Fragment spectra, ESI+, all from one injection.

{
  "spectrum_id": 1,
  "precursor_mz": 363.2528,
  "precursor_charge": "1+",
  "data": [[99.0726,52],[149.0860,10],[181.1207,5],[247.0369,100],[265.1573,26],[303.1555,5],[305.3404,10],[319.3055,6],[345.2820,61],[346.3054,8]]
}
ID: The ion is C22H35O4+. A better scan would help confirm this. Much of the strong signal is not assigned to this ion. Elutes at 26.2 min.

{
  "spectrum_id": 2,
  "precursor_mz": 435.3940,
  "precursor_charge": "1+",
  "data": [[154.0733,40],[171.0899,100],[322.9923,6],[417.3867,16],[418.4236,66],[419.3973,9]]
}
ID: The ion is C27H51N2O2+. A better scan would help confirm this. Much of the strong signal is not assigned to this ion. Elutes at 26.2 min.

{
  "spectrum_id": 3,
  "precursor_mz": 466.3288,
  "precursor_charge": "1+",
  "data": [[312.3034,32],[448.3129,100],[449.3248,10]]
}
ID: The ion is C23H49NO6P+. A better scan would help confirm this. Elutes at 26.3 min.

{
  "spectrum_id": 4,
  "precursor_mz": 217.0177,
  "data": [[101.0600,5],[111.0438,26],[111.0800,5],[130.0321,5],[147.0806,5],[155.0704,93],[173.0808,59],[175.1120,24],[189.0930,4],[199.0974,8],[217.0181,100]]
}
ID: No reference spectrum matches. Formula: undetermined. Fragments with one fitting formula: 111.0438 C6H7O2+. Elutes at 26.3 min.

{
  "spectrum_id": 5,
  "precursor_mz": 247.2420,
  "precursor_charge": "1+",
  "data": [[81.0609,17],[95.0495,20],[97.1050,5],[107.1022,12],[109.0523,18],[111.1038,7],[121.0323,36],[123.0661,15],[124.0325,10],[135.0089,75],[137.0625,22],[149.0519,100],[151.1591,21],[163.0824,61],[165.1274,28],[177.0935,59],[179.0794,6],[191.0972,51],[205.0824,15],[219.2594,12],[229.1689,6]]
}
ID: The ion is C18H31+. A better scan would help confirm this. Much of the strong signal is not assigned to this ion. Elutes at 26.4 min.

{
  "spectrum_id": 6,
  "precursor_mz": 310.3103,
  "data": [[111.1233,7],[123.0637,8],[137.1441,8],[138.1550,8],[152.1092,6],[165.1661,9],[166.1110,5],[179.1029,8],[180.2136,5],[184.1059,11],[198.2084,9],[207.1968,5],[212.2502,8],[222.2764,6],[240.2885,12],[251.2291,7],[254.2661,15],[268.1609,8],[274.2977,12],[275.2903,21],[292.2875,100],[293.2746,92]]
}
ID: Tentative composition C20H40NO+. A better scan would help confirm this. Much of the strong signal is not assigned to this ion. Elutes at 26.5 min.

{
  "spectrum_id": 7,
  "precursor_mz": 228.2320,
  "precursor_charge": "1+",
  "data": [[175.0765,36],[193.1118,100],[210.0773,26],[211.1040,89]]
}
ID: Tentative composition C14H30NO+. Much of the strong signal is not assigned to this ion. Elutes at 26.5 min.

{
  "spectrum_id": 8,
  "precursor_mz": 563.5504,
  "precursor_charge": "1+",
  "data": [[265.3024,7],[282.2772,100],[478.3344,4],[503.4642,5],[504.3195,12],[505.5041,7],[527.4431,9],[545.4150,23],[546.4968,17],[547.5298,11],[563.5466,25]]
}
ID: The ion is C36H71N2O2+. A better scan would help confirm this. Elutes at 26.6 min.

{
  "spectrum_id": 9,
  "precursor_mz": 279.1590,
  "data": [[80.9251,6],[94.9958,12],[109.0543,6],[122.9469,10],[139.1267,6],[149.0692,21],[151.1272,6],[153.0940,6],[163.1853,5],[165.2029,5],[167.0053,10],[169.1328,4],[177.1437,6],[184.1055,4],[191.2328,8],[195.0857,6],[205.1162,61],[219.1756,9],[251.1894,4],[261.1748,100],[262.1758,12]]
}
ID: Tentative composition C16H23O4+. A better scan would help confirm this. Much of the strong signal is not assigned to this ion. Elutes at 26.6 min.

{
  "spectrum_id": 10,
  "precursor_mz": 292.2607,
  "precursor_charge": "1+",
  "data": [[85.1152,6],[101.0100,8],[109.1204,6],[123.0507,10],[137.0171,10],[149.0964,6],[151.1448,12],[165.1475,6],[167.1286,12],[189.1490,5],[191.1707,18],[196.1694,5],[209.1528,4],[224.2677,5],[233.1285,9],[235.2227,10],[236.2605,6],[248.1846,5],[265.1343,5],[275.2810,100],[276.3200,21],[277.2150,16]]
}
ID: Tentative composition C17H35NNaO+. This ion alone may not settle the call. Much of the strong signal is not assigned to this ion. Elutes at 26.6 min.

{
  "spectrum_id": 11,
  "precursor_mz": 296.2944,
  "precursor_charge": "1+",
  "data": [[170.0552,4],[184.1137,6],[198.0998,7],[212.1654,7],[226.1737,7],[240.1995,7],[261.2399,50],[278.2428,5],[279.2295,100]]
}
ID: The ion is C19H38NO+. A better scan would help confirm this. Much of the strong signal is not assigned to this ion. Elutes at 26.8 min.

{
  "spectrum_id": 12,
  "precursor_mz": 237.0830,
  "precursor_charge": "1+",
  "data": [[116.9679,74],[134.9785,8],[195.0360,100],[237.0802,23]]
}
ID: Likely calcium adduct ion: CaC8H21O3S+. Estimated probability 0.93. Elutes at 26.8 min.

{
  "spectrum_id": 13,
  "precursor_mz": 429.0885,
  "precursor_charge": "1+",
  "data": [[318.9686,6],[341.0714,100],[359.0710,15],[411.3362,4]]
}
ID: Likely siloxane background ion. A better scan would help confirm this. Estimated probability 0.93. Elutes at 26.9 min.

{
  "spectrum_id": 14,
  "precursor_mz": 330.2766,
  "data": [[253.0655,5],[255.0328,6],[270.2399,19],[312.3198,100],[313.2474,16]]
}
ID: The ion is C20H37NNaO+. This ion alone may not settle the call. Elutes at 27.0 min.

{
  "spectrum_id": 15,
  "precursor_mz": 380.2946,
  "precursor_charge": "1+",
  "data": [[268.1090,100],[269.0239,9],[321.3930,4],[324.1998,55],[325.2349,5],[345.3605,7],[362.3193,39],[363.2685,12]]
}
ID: The ion is C26H38NO+. A better scan would help confirm this. Elutes at 27.1 min.

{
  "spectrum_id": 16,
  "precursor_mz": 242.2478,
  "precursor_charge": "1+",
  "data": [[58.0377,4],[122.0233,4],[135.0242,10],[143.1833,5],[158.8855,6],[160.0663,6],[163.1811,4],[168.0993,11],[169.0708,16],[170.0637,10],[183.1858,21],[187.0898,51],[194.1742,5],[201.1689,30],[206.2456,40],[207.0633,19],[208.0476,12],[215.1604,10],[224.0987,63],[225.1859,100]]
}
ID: The ion is C15H32NO+. A better scan would help confirm this. Elutes at 27.2 min.

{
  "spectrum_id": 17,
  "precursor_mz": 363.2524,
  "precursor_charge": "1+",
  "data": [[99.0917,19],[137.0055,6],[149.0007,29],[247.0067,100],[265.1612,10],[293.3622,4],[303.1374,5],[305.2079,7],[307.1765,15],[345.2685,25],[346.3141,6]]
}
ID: The ion is C22H35O4+. A better scan would help confirm this. Much of the strong signal is not assigned to this ion. Elutes at 27.3 min.

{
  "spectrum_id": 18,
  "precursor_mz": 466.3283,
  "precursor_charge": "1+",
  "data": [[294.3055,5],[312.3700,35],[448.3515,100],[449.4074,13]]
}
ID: The ion is C23H49NO6P+. A better scan would help confirm this. Much of the strong signal is not assigned to this ion. Elutes at 27.3 min.

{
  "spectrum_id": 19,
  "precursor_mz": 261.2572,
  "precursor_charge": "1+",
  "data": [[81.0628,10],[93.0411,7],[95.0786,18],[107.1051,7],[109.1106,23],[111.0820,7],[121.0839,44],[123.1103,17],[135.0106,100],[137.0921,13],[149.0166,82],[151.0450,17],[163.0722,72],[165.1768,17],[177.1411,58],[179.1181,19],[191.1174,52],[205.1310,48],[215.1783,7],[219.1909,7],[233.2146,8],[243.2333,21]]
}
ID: The ion is C19H33+. A better scan would help confirm this. Much of the strong signal is not assigned to this ion. Elutes at 27.4 min.

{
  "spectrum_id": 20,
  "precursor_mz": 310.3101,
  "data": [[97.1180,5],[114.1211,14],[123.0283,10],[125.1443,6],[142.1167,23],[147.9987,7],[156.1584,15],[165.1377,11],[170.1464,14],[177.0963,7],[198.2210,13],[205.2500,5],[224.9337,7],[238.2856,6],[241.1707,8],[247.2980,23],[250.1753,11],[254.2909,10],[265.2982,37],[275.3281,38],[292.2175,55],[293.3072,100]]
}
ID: Tentative composition C20H40NO+. Elutes at 27.5 min.

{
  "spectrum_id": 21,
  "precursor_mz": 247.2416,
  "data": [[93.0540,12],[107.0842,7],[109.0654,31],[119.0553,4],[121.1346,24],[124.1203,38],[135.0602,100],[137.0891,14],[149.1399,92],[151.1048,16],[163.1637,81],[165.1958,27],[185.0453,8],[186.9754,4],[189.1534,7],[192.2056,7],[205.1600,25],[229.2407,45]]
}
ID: The ion is C18H31+. A better scan would help confirm this. Much of the strong signal is not assigned to this ion. Elutes at 27.5 min.

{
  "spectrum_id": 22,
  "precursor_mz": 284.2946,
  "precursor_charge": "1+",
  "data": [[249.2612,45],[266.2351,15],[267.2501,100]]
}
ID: Tentative composition C18H38NO+. A better scan would help confirm this. Elutes at 27.6 min.

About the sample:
Organism: Homo sapiens
Instrument: LTQ Orbitrap Velos
This injection: material: Calu-3 2B4 cells; method: lipidomics, positive mode; treatment: MERS-CoV delta4b mutant infection; time: 12 hours
Data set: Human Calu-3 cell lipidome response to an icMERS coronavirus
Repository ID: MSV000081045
